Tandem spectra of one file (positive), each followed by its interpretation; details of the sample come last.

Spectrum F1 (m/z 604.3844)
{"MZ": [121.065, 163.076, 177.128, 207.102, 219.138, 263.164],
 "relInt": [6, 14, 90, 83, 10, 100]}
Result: Likely Cc1cc(CCC(=O)OCCOCCOCCOC(=O)CCc2cc(C)c(O)c(C(C)(C)C)c2)cc(C(C)(C)C)c1O (C34H50O8, [M+NH4]+). Likely class: Benzene and substituted derivatives. Estimated probability 0.83. RT 104 s.
Chance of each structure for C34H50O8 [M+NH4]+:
  Cc1cc(CCC(=O)OCCOCCOCCOC(=O)CCc2cc(C)c(O)c(C(C)(C)C)c2)cc(C(C)(C)C)c1O (83%)
  not listed (17%)
Fragment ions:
  m/z 263.164 C16H23O3+
  m/z 219.138 C14H19O2+
  m/z 207.102 C12H15O3+
  m/z 177.128 C12H17O+
  m/z 163.076 C10H11O2+
  m/z 121.065 C8H9O+

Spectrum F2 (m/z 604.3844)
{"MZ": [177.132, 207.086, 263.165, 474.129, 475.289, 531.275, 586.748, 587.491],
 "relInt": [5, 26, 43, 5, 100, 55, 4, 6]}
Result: Ion formula probably C34H54NO8+. RT 105 s.

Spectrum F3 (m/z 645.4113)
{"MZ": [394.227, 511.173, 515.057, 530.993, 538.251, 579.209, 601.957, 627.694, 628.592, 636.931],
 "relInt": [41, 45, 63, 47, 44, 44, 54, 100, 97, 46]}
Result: Ion formula probably C36H57N2O8+. Another ion of the same compound would help confirm this. Some main peaks are unassigned, so the spectrum may be mixed. RT 114 s.

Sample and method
Sample origin: Homo sapiens
Acquired on: LTQ Orbitrap Velos
Study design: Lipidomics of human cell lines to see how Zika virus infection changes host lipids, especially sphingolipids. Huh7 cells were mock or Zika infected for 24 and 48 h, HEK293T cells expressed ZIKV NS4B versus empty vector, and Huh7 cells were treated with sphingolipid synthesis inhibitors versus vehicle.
This injection: time: 72 h; material: cultured cells (lipid extract); dose: 30 uM; strain: Huh7 cell line; method: positive ion mode lipidomics, LC-MS/MS
Project: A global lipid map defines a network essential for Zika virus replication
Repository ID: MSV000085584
